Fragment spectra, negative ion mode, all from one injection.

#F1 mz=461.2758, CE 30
m/z 59.0138 (I=100) "C2H3O2-"
m/z 100.0591 (I=15)
m/z 113.0614 (I=19) "C6H9O2-"
m/z 291.7310 (I=15)
What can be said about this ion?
Tentative composition C23H41O9-. This ion alone may not settle the call. The spectrum may be mixed. Retention 743 s.

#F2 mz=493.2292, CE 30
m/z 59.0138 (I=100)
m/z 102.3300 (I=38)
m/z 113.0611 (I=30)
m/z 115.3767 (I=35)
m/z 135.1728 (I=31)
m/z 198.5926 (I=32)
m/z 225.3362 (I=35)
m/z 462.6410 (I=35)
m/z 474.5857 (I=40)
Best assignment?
Tentative composition C22H37O12-. This ion alone may not settle the call. Much of the strong signal is not assigned to this ion. The spectrum may be mixed. Retention 743 s.

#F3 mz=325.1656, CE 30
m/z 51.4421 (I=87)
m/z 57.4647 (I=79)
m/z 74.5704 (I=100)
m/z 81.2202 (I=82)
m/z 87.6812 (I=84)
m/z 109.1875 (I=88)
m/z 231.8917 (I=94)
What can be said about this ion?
Tentative composition C17H25O6-. This ion alone may not settle the call. The spectrum may be mixed. Retention 744 s.

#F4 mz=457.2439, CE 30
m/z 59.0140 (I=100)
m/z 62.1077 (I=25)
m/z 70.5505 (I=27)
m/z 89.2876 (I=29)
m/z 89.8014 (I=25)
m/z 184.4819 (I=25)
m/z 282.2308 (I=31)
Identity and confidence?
Tentative composition C23H37O9-. This scan alone may not settle the call. Much of the strong signal is not assigned to this ion. The spectrum may be mixed. Retention 744 s.

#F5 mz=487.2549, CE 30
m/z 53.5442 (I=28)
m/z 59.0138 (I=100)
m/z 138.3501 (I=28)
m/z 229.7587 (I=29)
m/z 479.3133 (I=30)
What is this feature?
Tentative composition C24H39O10-. This scan alone may not settle the call. Much of the strong signal is not assigned to this ion. The spectrum may be mixed. Retention 744 s.

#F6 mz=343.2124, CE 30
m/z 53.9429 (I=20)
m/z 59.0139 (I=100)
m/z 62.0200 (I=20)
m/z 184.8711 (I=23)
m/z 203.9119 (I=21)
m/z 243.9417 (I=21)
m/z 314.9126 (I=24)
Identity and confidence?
The ion is C18H31O6-. This scan alone may not settle the call. The spectrum may be mixed. Retention 745 s.

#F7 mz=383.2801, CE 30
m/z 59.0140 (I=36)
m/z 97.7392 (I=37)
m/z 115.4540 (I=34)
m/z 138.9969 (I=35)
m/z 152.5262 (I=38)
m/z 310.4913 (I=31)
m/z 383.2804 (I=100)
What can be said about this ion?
The ion is C22H39O5-. This scan alone may not settle the call. Much of the strong signal is not assigned to this ion. The spectrum may be mixed. Retention 745 s.

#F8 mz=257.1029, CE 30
m/z 57.0346 (I=25) "C3H5O-"
m/z 59.0138 (I=39) "C2H3O2- (loss of C10H14O4)"
m/z 60.9872 (I=24)
m/z 87.0087 (I=53) "C3H3O3- (loss of C9H14O3)"
m/z 98.1100 (I=25)
m/z 113.0612 (I=27) "C6H9O2- (loss of C6H8O4)"
m/z 153.0925 (I=39) "C9H13O2- (loss of C3H4O4)"
m/z 213.1136 (I=36) "C11H17O4- (loss of CO2)"
m/z 239.1654 (I=32)
m/z 257.1037 (I=100) "C12H17O6- (precursor)"
What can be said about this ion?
Tentative composition C12H17O6-. The spectrum may be mixed. Retention 745 s.

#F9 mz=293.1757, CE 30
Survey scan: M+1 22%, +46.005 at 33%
m/z 89.1324 (I=28)
m/z 106.3169 (I=27)
m/z 178.2440 (I=28)
m/z 193.1601 (I=100) "C13H21O- (loss of C4H4O3)"
m/z 203.6748 (I=34)
m/z 249.1865 (I=43) "C16H25O2- (loss of CO2)"
m/z 293.1754 (I=49) "C17H25O4- (precursor)"
Annotation?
The ion is C17H25O4-. This scan alone may not settle the call. Retention 746 s.
Chance of each structure for C17H26O4 [M-H]-: 0.07 CC(C(=O)O)C(=O)OC1(C(C)C)C2CC3CC(C2)CC1C3 | 0.03 CC(C(=O)O)C(=O)OC1(C(C)C)CC2CC1C1CCCC21 | 0.90 something else

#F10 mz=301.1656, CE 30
m/z 57.0347 (I=13) "C3H5O-"
m/z 59.0139 (I=100) "C2H3O2-"
m/z 66.0648 (I=13)
m/z 86.9486 (I=14)
m/z 189.9669 (I=15)
m/z 243.1211 (I=20)
m/z 275.9237 (I=14)
m/z 280.7142 (I=15)
m/z 301.1658 (I=25) "C15H25O6- (precursor)"
Annotation?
Tentative composition C15H25O6-. The spectrum may be mixed. Retention 746 s.

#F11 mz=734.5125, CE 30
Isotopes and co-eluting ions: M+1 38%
m/z 121.0302 (I=9) "C7H5O2-"
m/z 140.0120 (I=4) "C2H7NO4P-"
m/z 257.2274 (I=21) "C19H29-"
m/z 301.2174 (I=100) "C20H29O2-"
m/z 302.2209 (I=9)
m/z 432.2900 (I=11)
m/z 450.2982 (I=20) "C22H45NO6P-"
m/z 734.5089 (I=12) "C42H73NO7P- (precursor)"
Which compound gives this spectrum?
Tentative composition C42H73NO7P-. Retention 746 s.

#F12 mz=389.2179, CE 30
m/z 54.2352 (I=5)
m/z 59.0138 (I=100) "C2H3O2-"
m/z 124.1757 (I=5)
m/z 224.8573 (I=5)
Best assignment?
The ion is C19H33O8-. This scan alone may not settle the call. The spectrum may be mixed. Retention 746 s.

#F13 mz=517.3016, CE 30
m/z 59.0139 (I=100) "C2H3O2-"
m/z 62.8866 (I=38)
m/z 97.0659 (I=43) "C6H9O-"
m/z 129.0553 (I=33) "C6H9O3-"
m/z 195.8122 (I=39)
m/z 260.9819 (I=37)
Identity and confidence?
Tentative composition C26H45O10-. This ion alone may not settle the call. The spectrum may be mixed. Retention 748 s.

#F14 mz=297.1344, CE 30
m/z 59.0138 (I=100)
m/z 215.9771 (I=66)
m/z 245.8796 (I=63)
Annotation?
Tentative composition C15H21O6-. This scan alone may not settle the call. The spectrum may be mixed. Retention 748 s.

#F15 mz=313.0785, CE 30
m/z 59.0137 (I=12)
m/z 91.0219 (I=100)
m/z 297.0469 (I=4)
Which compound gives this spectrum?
Candidate ion formulas, none certain: C11H21O6S2-, score 0.69. If right, neutral C11H22O6S2, [M-H]-. Assuming C11H21O6S2-: fragments: 297.0469 C10H17O6S2-, 91.0219 C3H7OS-, 59.0137 C2H3O2-. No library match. The spectrum may be mixed. Retention 749 s.

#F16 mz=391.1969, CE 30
m/z 57.0346 (I=33) "C3H5O-"
m/z 59.0137 (I=100) "C2H3O2-"
m/z 87.0086 (I=23) "C3H3O3-"
m/z 113.0616 (I=26) "C6H9O2-"
m/z 162.0388 (I=19)
m/z 228.1571 (I=19)
m/z 245.1428 (I=21)
m/z 310.6970 (I=20)
Best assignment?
Tentative composition C18H31O9-. The spectrum may be mixed. Retention 749 s.

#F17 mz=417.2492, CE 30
m/z 50.6057 (I=12)
m/z 59.0139 (I=100) "C2H3O2-"
m/z 73.0942 (I=11)
m/z 90.8633 (I=11)
Annotation?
The ion is C21H37O8-. The spectrum may be mixed. Retention 749 s.

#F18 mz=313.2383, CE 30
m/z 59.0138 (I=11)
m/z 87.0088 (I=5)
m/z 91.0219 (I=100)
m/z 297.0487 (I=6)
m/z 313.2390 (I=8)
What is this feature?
The ion is C18H33O4-. This scan alone may not settle the call. Much of the strong signal is not assigned to this ion. The spectrum may be mixed. Retention 750 s.

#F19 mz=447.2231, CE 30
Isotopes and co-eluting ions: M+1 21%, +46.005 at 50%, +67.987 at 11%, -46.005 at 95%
m/z 57.0348 (I=24) "C3H5O-"
m/z 59.0138 (I=100) "C2H3O2-"
m/z 87.0088 (I=27) "C3H3O3-"
m/z 118.1093 (I=21)
m/z 167.0734 (I=26)
m/z 290.7197 (I=22)
m/z 389.4408 (I=25)
What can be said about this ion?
Tentative composition C21H35O10-. Retention 750 s.

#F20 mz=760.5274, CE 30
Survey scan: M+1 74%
m/z 95.0594 (I=14)
m/z 104.8662 (I=14)
m/z 121.0302 (I=20) "C7H5O2-"
m/z 175.9038 (I=14)
m/z 243.9498 (I=13)
m/z 254.0707 (I=13) "C12H15O4P-•"
m/z 255.2267 (I=14)
m/z 301.2183 (I=100) "C20H29O2-"
m/z 452.5417 (I=18)
m/z 458.2995 (I=18)
m/z 671.6184 (I=16)
m/z 760.5373 (I=23) "C44H75NO7P- (precursor)"
Identity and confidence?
Tentative composition C44H75NO7P-. Retention 751 s.

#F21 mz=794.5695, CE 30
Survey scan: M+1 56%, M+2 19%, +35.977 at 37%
m/z 168.0432 (I=7) "C4H11NO4P-"
m/z 235.1659 (I=6)
m/z 277.2179 (I=16) "C18H29O2-"
m/z 281.2484 (I=41) "C18H33O2-"
m/z 295.2660 (I=7)
m/z 305.2485 (I=100) "C20H33O2-"
m/z 306.2520 (I=11)
m/z 550.8969 (I=6)
m/z 794.5669 (I=7) "C45H81NO8P- (precursor)"
What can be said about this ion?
Ion C45H81NO8P-, likely [M-H]- of C45H82NO8P; structure open. Class: Glycerophospholipids. Retention 751 s.
Chance of each structure for C45H82NO8P [M-H]-: 0.20 PE-NMe2(20:3(5Z,8Z,11Z)/18:1(11Z)), CCCCCCC=CCCCCCCCCCC(=O)OC(COC(=O)CCCC=CCC=CCC=CCCCCCCCC)COP(=O)(O)OCCN(C)C | 0.16 PE-NMe2(18:1(11Z)/20:3(8Z,11Z,14Z)), CCCCCC=CCC=CCC=CCCCCCCC(=O)OC(COC(=O)CCCCCCCCCC=CCCCCCC)COP(=O)(O)OCCN(C)C | 0.64 something else

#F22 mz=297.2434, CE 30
m/z 57.0346 (I=2) "C3H5O-"
m/z 59.0138 (I=4) "C2H3O2-"
m/z 73.0294 (I=1) "C3H5O2-"
m/z 83.0501 (I=1) "C5H7O-"
m/z 87.0086 (I=2) "C3H3O3-"
m/z 97.0658 (I=1) "C6H9O-"
m/z 99.0451 (I=1) "C5H7O2- (loss of C13H26O)"
m/z 111.0450 (I=1) "C6H7O2- (loss of C12H26O)"
m/z 121.0296 (I=2)
m/z 127.0400 (I=1) "C6H7O3- (loss of C12H26)"
m/z 215.0920 (I=2)
m/z 253.1442 (I=1)
m/z 253.1806 (I=2) "C15H25O3- (loss of C3H8)"
m/z 253.2176 (I=1) "C16H29O2- (loss of C2H4O)"
m/z 253.2487 (I=1)
m/z 279.1974 (I=1)
m/z 281.0148 (I=1)
m/z 297.2434 (I=100) "C18H33O3- (precursor)"
What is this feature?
Ion C18H33O3-, likely [M-H]- of C18H34O3; structure open. The spectrum may be mixed. Retention 751 s.

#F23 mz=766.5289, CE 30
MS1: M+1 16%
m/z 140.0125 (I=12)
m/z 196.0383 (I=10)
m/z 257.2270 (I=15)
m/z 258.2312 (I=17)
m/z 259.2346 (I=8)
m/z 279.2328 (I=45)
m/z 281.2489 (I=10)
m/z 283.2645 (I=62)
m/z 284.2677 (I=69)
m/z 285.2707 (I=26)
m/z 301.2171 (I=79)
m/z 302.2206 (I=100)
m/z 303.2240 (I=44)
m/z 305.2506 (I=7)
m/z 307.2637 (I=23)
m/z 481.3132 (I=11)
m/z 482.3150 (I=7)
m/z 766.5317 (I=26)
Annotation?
Tentative composition C43H75NO8P-. What was isolated is the M+2 isotope of that ion. Retention 752 s.

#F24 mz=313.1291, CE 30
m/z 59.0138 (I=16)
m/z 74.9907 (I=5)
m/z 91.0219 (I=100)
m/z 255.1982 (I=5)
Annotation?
The ion is C15H21O7-. This ion alone may not settle the call. Much of the strong signal is not assigned to this ion. The spectrum may be mixed. Retention 752 s.

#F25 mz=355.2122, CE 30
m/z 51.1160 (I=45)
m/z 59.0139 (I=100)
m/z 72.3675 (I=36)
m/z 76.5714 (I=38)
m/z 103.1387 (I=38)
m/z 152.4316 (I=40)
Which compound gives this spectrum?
Tentative composition C19H31O6-. This ion alone may not settle the call. Much of the strong signal is not assigned to this ion. The spectrum may be mixed. Retention 752 s.

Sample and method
Sample origin: Caenorhabditis elegans
Instrument: Thermo Orbitrap ID-X Tribrid
Material: whole worms (day 1 adults)
Method: negative mode lipidomics, C18
Medium: NGM plates with OP50, 51 mM NaCl
Time: day 1 adult
Genotype: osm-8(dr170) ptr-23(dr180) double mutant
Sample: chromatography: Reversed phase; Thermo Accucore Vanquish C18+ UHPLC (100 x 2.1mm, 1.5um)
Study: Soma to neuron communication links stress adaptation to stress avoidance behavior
